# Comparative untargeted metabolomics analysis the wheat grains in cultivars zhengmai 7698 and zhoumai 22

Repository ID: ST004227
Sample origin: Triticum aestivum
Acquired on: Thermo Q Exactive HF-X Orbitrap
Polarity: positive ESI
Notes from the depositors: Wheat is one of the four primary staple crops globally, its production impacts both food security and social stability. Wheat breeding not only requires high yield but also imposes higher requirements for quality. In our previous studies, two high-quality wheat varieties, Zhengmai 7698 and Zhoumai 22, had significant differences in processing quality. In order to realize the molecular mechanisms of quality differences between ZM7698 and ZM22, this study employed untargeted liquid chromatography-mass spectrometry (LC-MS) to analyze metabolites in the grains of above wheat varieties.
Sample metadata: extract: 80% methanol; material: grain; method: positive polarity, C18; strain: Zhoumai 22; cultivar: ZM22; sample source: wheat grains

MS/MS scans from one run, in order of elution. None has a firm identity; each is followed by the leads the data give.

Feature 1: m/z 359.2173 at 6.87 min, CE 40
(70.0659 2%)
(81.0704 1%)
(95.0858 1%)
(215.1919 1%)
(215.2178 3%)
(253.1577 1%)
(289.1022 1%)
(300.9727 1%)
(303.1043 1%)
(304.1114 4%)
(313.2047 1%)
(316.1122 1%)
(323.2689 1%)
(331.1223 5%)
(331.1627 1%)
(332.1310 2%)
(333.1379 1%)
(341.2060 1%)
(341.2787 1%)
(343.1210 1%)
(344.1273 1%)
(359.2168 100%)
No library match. No formula scored well. Small ions: 95.0858 C7H11+, 81.0704 C6H9+, 70.0659 C4H8N+.

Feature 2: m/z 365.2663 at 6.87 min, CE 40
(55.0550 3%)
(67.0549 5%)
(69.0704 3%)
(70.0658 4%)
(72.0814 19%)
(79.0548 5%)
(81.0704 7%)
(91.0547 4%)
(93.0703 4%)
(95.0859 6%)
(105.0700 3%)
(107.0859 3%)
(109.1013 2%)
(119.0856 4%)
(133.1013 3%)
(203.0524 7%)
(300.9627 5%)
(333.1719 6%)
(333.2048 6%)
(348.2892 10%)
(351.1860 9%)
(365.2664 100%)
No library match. No formula scored well. Small ions: 95.0859 C7H11+, 81.0704 C6H9+, 79.0548 C6H7+, 72.0814 C4H10N+, 67.0549 C5H7+. The spectrum may be mixed.

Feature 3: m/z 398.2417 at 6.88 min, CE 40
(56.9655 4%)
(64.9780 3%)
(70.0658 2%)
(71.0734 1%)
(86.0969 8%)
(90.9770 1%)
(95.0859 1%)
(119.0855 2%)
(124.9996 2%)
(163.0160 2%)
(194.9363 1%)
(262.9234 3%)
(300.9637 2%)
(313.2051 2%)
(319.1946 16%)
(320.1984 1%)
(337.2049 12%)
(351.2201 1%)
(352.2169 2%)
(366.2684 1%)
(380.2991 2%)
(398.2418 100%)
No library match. No formula scored well. Small ions: 119.0855 C9H11+, 95.0859 C7H11+, 86.0969 C5H12N+, 70.0658 C4H8N+.

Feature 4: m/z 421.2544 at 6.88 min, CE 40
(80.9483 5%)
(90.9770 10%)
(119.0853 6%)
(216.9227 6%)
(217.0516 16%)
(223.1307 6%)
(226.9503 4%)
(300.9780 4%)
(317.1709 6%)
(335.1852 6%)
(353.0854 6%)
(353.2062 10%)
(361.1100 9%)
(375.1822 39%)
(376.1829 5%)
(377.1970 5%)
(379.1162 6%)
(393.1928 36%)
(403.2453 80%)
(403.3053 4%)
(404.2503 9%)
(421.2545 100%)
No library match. No formula scored well. Losses from the precursor: H2O to 403.2453. Small ions: 119.0853 C9H11+.

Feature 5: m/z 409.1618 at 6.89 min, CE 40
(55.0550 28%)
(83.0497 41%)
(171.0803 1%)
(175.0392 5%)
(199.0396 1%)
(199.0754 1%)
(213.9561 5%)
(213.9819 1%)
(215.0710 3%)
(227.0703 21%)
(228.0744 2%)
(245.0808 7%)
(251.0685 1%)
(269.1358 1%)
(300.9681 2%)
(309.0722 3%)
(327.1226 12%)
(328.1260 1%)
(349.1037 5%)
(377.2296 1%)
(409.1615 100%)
Peaks explained: 327.1226 C19H19O5+, 227.0703 C14H11O3+, 83.0497 C5H7O+, 55.0550 C4H7+. Likely formula C22H26O6 ([M+Na]+, ion C22H26NaO6+). The spectrum may be mixed.
Ranked candidates for C22H26O6 [M+Na]+: CC=C(C)C(=O)OC1C(OC(C)C)c2c(ccc3ccc(=O)oc23)OC1(C)C (in silico) 11%; none of these 89%

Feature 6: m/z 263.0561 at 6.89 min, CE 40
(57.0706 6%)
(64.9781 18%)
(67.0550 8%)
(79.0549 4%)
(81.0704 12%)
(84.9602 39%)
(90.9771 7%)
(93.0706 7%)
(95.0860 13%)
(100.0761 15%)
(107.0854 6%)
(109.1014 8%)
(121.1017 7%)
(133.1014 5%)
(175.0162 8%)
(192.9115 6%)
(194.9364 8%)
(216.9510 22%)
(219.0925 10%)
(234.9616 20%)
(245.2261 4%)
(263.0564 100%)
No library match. No formula scored well. Small ions: 107.0854 C8H11+, 100.0761 C5H10NO+, 93.0706 C7H9+, 67.0550 C5H7+, 57.0706 C4H9+.

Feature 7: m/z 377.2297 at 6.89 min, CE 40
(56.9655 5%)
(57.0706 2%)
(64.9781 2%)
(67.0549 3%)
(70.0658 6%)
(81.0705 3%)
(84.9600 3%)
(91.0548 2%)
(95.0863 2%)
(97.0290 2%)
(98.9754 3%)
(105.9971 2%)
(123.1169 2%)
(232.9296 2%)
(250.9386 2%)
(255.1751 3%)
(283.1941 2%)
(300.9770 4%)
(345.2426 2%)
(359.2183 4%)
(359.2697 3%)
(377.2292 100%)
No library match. No formula scored well. Small ions: 95.0863 C7H11+, 81.0705 C6H9+, 70.0658 C4H8N+, 67.0549 C5H7+, 57.0706 C4H9+.

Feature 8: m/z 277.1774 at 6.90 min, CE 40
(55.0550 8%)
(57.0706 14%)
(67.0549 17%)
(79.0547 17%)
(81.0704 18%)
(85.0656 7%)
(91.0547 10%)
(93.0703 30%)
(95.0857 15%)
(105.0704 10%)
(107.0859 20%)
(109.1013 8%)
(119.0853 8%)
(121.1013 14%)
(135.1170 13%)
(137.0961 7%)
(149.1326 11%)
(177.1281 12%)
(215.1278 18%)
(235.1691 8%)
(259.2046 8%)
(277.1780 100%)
Peaks explained: 107.0859 C8H11+, 93.0703 C7H9+, 81.0704 C6H9+, 79.0547 C6H7+. Tentative composition C15H26NaO3+. The spectrum may be mixed.

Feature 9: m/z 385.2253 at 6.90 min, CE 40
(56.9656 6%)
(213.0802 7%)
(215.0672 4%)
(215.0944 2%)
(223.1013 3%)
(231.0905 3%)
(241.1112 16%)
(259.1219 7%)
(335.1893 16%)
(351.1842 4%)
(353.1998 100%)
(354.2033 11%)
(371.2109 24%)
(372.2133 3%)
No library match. Formula candidates: C19H34N2O4P+ (score 0.10, explains 69%). Losses from the precursor: CH4O to 353.1998.

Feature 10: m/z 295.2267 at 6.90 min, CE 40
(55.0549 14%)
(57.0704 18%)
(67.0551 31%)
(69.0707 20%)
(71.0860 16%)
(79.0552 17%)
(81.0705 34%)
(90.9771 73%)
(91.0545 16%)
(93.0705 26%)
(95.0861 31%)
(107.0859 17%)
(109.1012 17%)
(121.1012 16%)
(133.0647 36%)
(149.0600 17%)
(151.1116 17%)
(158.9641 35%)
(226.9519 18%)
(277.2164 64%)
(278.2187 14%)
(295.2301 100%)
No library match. No formula scored well. Losses from the precursor: H2O to 277.2164. Small ions: 95.0861 C7H11+, 93.0705 C7H9+, 81.0705 C6H9+, 69.0707 C5H9+, 67.0551 C5H7+. The spectrum may be mixed.

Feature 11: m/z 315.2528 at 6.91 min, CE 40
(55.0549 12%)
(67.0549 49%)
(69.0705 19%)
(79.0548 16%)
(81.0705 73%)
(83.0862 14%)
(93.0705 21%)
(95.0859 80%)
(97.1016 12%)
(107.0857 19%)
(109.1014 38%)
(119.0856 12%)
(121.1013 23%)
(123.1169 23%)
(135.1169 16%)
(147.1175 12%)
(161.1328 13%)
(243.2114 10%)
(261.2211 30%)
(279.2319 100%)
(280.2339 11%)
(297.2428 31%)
A weak lead: FA 18:1;O2, C18H34O4, [M+H]+.

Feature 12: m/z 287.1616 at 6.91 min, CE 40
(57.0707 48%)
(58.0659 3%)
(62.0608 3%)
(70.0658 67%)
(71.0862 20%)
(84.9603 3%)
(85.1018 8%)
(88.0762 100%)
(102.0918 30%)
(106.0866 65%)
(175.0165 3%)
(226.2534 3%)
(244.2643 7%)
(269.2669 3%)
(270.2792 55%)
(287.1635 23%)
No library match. No formula scored well. Small ions: 106.0866 C4H12NO2+, 102.0918 C5H12NO+, 88.0762 C4H10NO+, 70.0658 C4H8N+, 57.0707 C4H9+.

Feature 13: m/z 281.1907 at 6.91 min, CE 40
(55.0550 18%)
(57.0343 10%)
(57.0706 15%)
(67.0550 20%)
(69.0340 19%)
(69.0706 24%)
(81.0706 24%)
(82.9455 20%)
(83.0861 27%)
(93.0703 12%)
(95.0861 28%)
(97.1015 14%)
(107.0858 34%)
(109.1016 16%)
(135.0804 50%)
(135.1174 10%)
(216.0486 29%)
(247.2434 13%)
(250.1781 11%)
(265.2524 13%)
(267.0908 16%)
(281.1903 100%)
Tentative composition C20H25O+. This spectrum alone may not be enough to confirm it.

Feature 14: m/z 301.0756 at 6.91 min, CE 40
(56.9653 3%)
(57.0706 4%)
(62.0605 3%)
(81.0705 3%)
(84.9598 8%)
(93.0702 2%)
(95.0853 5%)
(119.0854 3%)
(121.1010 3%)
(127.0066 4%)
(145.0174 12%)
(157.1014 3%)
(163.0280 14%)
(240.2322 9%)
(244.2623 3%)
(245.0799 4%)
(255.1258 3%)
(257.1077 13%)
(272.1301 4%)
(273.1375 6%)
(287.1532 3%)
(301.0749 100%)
Tentative composition C18H15NaOP+. This ion alone may not settle the call. The spectrum may be mixed.

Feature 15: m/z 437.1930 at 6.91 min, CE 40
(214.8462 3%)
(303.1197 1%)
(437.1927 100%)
Ion formula C24H30NaO6+; adduct and structure open. This scan alone may not settle the call.

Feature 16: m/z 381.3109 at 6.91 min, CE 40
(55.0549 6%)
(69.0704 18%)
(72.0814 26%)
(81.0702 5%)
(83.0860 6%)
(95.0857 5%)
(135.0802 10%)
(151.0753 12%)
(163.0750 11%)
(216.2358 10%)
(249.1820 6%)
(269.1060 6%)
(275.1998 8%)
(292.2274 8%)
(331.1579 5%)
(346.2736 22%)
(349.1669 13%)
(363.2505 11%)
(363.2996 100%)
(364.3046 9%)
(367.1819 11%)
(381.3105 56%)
Tentative composition C22H41N2O3+. This ion alone may not settle the call. The spectrum may be mixed.

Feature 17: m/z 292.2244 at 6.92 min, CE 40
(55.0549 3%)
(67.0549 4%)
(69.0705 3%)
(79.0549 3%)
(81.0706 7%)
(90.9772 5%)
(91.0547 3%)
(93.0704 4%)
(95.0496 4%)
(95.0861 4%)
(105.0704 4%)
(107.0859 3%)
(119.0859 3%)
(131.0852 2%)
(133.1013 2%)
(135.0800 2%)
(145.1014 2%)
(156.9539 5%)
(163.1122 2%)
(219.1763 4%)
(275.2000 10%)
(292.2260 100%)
Tentative composition C16H31NNaO2+. This ion alone may not settle the call.

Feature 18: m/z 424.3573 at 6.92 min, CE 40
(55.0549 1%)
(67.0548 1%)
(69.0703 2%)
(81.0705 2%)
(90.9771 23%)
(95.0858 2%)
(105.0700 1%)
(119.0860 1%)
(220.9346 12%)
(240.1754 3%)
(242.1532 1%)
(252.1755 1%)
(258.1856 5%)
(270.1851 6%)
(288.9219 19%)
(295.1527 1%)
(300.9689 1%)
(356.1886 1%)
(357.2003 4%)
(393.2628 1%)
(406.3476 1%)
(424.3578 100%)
Ion formula C29H46NO+; adduct and structure open. This ion alone may not settle the call.

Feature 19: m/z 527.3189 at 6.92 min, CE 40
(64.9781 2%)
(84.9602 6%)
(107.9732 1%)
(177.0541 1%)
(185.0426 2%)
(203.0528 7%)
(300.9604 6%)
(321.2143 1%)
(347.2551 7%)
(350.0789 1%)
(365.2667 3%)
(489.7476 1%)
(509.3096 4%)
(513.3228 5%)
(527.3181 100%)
Peaks explained: 509.3096 C26H46NaO8+, 365.2667 C20H38NaO4+, 203.0528 C6H12NaO6+, 185.0426 C6H10NaO5+, 177.0541 C10H9O3+. Tentative composition C26H48NaO9+.

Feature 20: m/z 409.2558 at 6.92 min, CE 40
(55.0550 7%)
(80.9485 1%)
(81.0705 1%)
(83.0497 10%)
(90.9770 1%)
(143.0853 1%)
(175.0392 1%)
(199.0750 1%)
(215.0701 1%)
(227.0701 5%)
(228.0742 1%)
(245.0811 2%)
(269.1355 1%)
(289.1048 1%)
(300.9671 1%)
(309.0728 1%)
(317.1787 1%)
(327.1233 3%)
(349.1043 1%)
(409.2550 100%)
Tentative composition C21H38NaO6+. This ion alone may not settle the call. The spectrum may be mixed.

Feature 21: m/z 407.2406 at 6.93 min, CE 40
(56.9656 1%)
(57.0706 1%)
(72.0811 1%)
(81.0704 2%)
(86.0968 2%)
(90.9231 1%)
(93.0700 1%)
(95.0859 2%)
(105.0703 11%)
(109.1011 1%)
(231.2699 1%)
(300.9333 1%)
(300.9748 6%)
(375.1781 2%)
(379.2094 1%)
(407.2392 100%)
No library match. No formula scored well. Small ions: 109.1011 C8H13+, 105.0703 C8H9+, 95.0859 C7H11+, 86.0968 C5H12N+, 81.0704 C6H9+.

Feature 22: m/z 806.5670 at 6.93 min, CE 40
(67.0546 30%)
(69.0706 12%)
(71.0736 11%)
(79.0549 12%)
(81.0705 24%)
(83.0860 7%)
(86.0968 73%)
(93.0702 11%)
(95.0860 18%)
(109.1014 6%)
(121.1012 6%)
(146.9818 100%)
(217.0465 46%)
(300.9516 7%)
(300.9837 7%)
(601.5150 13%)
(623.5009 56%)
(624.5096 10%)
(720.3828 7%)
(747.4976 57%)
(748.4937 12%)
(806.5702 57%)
Fragment formulas: 747.4976 C41H73NaO8P+, 146.9818 C2H5NaO4P+, 95.0860 C7H11+, 86.0968 C5H12N+, 81.0705 C6H9+, 67.0546 C5H7+. Likely formula C44H82NO8P ([M+Na]+, ion C44H82NNaO8P+).
